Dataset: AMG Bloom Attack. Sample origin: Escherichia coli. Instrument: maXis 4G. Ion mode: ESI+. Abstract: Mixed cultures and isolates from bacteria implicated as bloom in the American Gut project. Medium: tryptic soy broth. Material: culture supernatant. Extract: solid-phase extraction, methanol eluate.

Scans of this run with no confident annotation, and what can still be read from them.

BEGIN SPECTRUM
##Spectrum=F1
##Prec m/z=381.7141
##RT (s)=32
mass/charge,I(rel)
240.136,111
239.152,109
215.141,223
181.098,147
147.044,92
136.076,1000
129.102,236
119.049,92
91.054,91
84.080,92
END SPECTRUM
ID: Fragments with one fitting formula: 84.080 C5H10N+.

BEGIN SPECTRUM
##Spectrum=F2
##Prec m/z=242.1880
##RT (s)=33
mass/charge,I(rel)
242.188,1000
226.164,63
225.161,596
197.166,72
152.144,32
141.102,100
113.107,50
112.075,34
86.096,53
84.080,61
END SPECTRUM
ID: C12H24N3O2+; most likely C12H23N3O2 as [M+H]+. No structure assigned.
Candidates for C12H23N3O2 [M+H]+, with the chance of each: 3-(4-aminobutyl)-6-(2-methylpropyl)piperazine-2,5-dione, CC(C)CC1NC(=O)C(CCCCN)NC1=O (40%) | 3-(4-aminobutyl)-6-[(2S)-butan-2-yl]piperazine-2,5-dione, CCC(C)C1NC(=O)C(CCCCN)NC1=O (in silico) (10%) | none of these (50%)
Peaks: 242.188 = C12H24N3O2+ precursor | 225.161 = C12H21N2O2+ (NH3 lost) | 197.166 = C11H21N2O+ (CH3NO lost) | 152.144 = C10H18N+ (C2H6N2O2 lost) | 141.102 = C7H13N2O+ (C5H11NO lost) | 113.107 = C6H13N2+ (C6H11NO2 lost) | 112.075 = C6H10NO+ (C6H14N2O lost) | 86.096 = C5H12N+ (C7H12N2O2 lost) | 84.080 = C5H10N+ (C7H14N2O2 lost)

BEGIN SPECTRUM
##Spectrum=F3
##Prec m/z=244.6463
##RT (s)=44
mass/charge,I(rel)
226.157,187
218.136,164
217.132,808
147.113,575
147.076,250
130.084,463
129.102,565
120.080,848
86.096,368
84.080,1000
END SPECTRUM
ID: Unknown.

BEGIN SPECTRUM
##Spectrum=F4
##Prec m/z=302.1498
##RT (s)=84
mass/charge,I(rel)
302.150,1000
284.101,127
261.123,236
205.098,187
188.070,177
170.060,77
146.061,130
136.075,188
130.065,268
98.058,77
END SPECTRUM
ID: Tentative composition C16H20N3O3+. A better scan would help confirm this.
Peaks: 302.150 = C16H20N3O3+ precursor | 261.123 = C14H17N2O3+ (C2H3N lost) | 205.098 = C11H13N2O2+ (C5H7NO lost) | 188.070 = C11H10NO2+ (C5H10N2O lost) | 170.060 = C11H8NO+ (C5H12N2O2 lost) | 146.061 = C9H8NO+ (C7H12N2O2 lost) | 136.075 = C8H10NO+ (C8H10N2O2 lost) | 130.065 = C9H8N+ (C7H12N2O3 lost)

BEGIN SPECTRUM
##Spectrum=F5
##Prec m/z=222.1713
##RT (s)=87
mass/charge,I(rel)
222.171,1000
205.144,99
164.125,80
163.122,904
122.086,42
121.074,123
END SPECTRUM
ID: C11H20N5+; most likely C11H19N5 as [M+H]+. No structure assigned. A better scan would help confirm this.
Peaks: 222.171 = C11H20N5+ precursor | 205.144 = C11H17N4+ (NH3 lost) | 163.122 = C10H15N2+ (CH5N3 lost) | 121.074 = C7H9N2+ (C4H11N3 lost)

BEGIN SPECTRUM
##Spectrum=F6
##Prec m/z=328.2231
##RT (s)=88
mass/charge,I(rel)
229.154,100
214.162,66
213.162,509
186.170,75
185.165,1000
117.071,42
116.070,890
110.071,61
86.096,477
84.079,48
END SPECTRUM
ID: Tentatively Ile-Val-Pro, CCC(C)C(N)C(=O)NC(C(=O)N1CCCC1C(=O)O)C(C)C or a related isomer (C16H29N3O4, [M+H]+).
Candidates for C16H29N3O4 [M+H]+, with the chance of each: Val-Leu-Pro, CC(C)CC(NC(=O)C(N)C(C)C)C(=O)N1CCCC1C(=O)O (29%) | Val-Ile-Pro, CCC(C)C(NC(=O)C(N)C(C)C)C(=O)N1CCCC1C(=O)O (14%) | Ile-Val-Pro, CCC(C)C(N)C(=O)NC(C(=O)N1CCCC1C(=O)O)C(C)C (6%) | Leu-Val-Pro, CC(C)CC(N)C(=O)NC(C(=O)N1CCCC1C(=O)O)C(C)C (5%) | none of these (46%)
Peaks: 229.154 = C11H21N2O3+ (C5H9NO lost) | 185.165 = C10H21N2O+ (C6H9NO3 lost) | 116.070 = C5H10NO2+ | 110.071 = C5H8N3+ | 86.096 = C5H12N+ | 84.079 = C5H10N+

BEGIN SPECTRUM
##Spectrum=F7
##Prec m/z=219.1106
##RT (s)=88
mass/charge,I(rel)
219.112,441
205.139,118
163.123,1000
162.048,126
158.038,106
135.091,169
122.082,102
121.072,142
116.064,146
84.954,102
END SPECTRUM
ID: Tentative composition C12H15N2O2+. A better scan would help confirm this.
Peaks: 219.112 = C12H15N2O2+ precursor | 163.123 = C10H15N2+ (C2O2 lost) | 135.091 = C8H11N2+ (C4H4O2 lost)

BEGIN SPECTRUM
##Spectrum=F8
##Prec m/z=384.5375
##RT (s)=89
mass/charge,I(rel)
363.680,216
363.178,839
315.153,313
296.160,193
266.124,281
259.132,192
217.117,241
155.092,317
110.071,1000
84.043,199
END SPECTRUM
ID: No confident match or formula.

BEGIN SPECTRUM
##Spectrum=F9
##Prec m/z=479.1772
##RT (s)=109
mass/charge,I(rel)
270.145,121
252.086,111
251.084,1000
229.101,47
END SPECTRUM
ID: Tentatively cyclo(methionylpropyl), CSCCC1NC(=O)C2CCCN2C1=O or a related isomer (C10H16N2O2S, [2M+Na]+). This ion alone may not settle the call.

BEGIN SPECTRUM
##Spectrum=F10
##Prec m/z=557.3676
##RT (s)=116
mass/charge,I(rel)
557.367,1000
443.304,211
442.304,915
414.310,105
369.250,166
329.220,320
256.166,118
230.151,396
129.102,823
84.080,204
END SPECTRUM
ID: Tentatively CCC(C)C(NC(=O)C(NC(=O)C(CCCCN)NC(=O)C(N)C(C)O)C(C)C)C(=O)N1CCCC1C(=O)O or a related isomer (C26H48N6O7, [M+H]+).
Candidates for C26H48N6O7 [M+H]+, with the chance of each: CCC(C)C(NC(=O)C(NC(=O)C(CCCCN)NC(=O)C(N)C(C)O)C(C)C)C(=O)N1CCCC1C(=O)O (16%) | none of these (84%)
Peaks: 557.367 = C26H49N6O7+ precursor | 442.304 = C21H40N5O5+ (C5H9NO2 lost) | 329.220 = C15H29N4O4+ | 256.166 = C12H22N3O3+ | 129.102 = C6H13N2O+ | 84.080 = C5H10N+

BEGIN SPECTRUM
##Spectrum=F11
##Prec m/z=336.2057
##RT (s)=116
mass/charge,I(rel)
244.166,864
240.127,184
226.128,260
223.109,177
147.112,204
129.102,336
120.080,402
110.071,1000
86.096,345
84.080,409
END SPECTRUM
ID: Fragments with one fitting formula: 86.096 C5H12N+, 84.080 C5H10N+.

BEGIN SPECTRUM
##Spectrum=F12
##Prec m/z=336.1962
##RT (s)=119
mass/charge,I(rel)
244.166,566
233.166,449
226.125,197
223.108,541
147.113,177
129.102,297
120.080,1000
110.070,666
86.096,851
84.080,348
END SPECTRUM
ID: Fragments with one fitting formula: 86.096 C5H12N+, 84.080 C5H10N+.

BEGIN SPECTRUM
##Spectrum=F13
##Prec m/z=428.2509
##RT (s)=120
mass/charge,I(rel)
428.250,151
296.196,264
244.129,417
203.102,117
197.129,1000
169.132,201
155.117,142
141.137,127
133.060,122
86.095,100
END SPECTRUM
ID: C19H34N5O6+; most likely C19H33N5O6 as [M+H]+. No structure assigned.
Peaks: 296.196 = C15H26N3O3+ (C4H8N2O3 lost) | 244.129 = C10H18N3O4+ (C9H16N2O2 lost) | 203.102 = C8H15N2O4+ | 197.129 = C10H17N2O2+ | 169.132 = C9H17N2O+ | 155.117 = C8H15N2O+ | 141.137 = C8H17N2+ | 133.060 = C4H9N2O3+ | 86.095 = C5H12N+

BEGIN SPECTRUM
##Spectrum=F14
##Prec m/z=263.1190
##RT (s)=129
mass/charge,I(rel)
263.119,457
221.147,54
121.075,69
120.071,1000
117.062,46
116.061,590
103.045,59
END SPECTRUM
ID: Candidate ion formulas, none certain: C14H19N2OS+, score 0.17.

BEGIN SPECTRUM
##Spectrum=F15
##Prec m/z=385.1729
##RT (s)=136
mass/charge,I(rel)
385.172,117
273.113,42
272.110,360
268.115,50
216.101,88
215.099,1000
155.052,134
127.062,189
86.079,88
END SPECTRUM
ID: Candidate ion formulas, none certain: C16H25N4O7+, score 0.18.

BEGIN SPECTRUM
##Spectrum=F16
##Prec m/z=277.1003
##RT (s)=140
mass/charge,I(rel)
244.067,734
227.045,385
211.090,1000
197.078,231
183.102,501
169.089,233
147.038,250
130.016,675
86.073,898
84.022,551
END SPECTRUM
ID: Candidate ion formulas, none certain: C14H17N2O2S+, score 0.50.

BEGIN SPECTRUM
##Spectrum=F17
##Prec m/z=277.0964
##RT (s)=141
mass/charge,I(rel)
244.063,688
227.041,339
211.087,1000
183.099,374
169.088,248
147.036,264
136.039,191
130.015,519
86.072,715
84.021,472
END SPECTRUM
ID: Unassigned.

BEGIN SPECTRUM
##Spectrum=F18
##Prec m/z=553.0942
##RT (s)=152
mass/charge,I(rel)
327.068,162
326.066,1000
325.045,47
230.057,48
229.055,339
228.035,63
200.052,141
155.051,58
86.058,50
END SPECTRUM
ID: Fragments with one fitting formula: 86.058 C4H8NO+. Candidate ion formulas, none certain: C14H27N4O15P2+, score 0.13.

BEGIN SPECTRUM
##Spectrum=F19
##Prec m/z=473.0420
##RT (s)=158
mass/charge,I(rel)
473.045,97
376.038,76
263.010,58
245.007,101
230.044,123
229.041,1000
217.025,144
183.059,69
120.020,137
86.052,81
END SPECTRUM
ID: Candidate ion formulas, none certain: C22H12F3N2O5S+, score 0.35.

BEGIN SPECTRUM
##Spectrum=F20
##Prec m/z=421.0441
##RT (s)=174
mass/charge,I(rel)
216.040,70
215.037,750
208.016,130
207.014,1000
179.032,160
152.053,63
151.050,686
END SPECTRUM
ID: Candidate ion formulas, none certain: C16H13N4O8S+, score 0.08.

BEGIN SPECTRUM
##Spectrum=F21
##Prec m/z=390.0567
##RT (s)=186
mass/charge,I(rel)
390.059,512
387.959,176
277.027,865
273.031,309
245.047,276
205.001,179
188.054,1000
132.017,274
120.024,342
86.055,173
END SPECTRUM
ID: Candidate ion formulas, none certain: C17H16N3O4S2+, score 0.22.

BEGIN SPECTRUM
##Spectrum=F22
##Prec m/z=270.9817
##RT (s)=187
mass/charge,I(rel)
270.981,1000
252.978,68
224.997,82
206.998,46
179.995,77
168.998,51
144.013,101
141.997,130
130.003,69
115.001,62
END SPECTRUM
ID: Fragments with one fitting formula: 115.001 C4H3O4+.

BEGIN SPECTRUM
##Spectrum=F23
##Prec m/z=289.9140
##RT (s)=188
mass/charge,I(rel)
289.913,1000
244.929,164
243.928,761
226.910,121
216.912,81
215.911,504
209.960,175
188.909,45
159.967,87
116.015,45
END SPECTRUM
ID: Reads as inorganic or metal-containing ion.

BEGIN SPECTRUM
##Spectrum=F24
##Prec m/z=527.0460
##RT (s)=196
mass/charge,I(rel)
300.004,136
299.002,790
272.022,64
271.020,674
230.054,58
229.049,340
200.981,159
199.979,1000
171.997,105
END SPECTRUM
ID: Candidate ion formulas, none certain: C16H21N2O14P2+, score 0.09.

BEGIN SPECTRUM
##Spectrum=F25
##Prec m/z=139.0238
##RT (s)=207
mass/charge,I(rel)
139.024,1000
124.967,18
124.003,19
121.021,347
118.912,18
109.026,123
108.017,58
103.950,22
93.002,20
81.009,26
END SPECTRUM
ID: Tentative composition C4H3N4O2+. A better scan would help confirm this.

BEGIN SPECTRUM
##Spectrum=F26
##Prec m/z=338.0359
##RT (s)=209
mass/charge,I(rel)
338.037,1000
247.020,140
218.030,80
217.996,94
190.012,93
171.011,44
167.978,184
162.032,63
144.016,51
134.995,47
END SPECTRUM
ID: Candidate ion formulas, none certain: C14H13ClN3O3S+, score 0.12.

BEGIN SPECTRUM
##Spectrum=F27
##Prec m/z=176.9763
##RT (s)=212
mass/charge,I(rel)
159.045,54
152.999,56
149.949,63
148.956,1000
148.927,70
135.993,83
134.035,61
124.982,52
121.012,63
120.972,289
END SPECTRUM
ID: Reads as inorganic or metal-containing ion. A better scan would help confirm this.

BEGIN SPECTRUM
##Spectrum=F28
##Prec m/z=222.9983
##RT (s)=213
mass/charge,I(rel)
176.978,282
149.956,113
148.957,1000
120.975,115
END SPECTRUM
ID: Reads as inorganic or metal-containing ion.

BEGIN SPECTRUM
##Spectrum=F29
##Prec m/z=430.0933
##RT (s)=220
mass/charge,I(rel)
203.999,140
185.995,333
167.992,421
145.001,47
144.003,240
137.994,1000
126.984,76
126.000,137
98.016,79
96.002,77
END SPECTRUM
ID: Candidate ion formulas, none certain: C16H20N3O9S+, score 0.16.

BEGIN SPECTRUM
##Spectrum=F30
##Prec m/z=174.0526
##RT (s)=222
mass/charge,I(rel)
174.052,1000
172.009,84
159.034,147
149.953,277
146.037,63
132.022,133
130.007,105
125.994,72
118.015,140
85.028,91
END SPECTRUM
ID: Tentative composition C8H9NNaO2+. This ion alone may not settle the call.
